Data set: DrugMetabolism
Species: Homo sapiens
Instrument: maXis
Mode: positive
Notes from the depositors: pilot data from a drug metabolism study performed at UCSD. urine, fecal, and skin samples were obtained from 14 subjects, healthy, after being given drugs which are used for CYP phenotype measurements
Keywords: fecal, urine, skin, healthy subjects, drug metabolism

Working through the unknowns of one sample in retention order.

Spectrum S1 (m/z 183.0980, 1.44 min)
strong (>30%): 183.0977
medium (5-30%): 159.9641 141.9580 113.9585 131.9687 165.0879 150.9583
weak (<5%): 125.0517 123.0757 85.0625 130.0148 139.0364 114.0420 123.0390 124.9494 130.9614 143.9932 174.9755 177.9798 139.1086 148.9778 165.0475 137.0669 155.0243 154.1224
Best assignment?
Likely inorganic or metal-containing ion. A better scan would help confirm this.

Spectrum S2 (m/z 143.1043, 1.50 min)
strong (>30%): 143.1040 [C6H16NaO2+ precursor] 125.0934 [C6H14NaO+ loss of H2O]
medium (5-30%): 107.0820 85.0607 83.0452 [C3H8NaO+ loss of C3H8O] 97.0967 83.0817
weak (<5%): 108.0855 126.0962
Annotation?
Tentative composition C6H16NaO2+. Another ion of the same compound would help confirm this.

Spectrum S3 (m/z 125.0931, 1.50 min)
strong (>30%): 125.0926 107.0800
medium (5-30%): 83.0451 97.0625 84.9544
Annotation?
Tentative composition C6H14NaO+. A better scan would help confirm this.

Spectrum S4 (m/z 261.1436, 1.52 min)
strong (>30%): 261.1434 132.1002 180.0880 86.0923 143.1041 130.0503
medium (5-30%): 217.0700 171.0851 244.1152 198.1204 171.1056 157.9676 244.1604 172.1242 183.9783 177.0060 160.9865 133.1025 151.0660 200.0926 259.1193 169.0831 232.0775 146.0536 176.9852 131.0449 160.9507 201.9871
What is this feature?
The ion is C11H21N2O5+. A better scan would help confirm this.

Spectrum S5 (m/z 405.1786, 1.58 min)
strong (>30%): 263.0796 [C16H11N2O2+] 245.0684 [C16H9N2O+]
medium (5-30%): 359.1758 [C23H23N2O2+ loss of CH2O2] 217.0753 [C15H9N2+] 235.0869 [C15H11N2O+] 360.1770 315.0517 326.1009 341.1602 264.0856 247.0596 199.0594 163.0727 246.0680 277.0915 178.1323 200.0732 215.0688 [C13H11O3+] 215.0230 218.0777 286.1004 215.0511 243.1098 [C14H15N2O2+] 285.0734 386.2310
weak (<5%): 217.1934 360.9550 125.0917
Which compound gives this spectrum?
Tentative composition C24H25N2O4+. A better scan would help confirm this.

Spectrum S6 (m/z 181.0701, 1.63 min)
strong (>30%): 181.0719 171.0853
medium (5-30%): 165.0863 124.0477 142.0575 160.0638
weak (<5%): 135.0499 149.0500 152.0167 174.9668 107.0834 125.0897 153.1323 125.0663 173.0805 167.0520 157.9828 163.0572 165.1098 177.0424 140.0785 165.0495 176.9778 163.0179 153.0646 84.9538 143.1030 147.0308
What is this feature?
Tentative composition C7H9N4O2+. A better scan would help confirm this.

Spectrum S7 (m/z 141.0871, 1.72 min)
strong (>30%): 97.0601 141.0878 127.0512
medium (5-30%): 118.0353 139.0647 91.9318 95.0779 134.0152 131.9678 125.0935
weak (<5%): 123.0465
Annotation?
Tentative composition C6H14NaO2+. A better scan would help confirm this. Some main peaks are unassigned, so the spectrum may be mixed.

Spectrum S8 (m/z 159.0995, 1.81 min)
strong (>30%): 141.0892 [C6H14NaO2+ loss of H2O]
medium (5-30%): 142.0907 97.0610 [C4H10NaO+ loss of C2H6O2] 125.0001 123.0763 113.0934 106.9868 124.0811 117.0362 81.0643 122.0627 95.0947 101.0354 113.0608 114.0711 124.9830 139.0495 128.9445
weak (<5%): 144.0771 149.0077 85.0601 99.0749 96.9994 116.1036
Identity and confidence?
Tentative composition C6H16NaO3+. Another ion of the same compound would help confirm this.
